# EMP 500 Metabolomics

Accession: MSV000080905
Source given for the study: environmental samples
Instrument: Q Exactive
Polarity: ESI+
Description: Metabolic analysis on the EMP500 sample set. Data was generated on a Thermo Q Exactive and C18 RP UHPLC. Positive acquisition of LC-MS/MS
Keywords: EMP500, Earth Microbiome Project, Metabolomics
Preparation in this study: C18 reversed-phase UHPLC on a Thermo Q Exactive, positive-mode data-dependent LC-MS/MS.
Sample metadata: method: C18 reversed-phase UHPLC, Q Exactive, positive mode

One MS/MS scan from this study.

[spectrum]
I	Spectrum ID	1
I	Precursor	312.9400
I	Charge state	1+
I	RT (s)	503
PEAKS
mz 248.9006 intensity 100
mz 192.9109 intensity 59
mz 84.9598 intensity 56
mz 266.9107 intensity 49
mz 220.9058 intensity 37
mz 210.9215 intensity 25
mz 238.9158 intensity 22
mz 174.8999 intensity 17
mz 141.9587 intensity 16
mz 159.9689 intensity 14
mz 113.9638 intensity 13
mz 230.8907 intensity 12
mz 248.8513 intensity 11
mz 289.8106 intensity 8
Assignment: Likely inorganic or metal-containing ion.
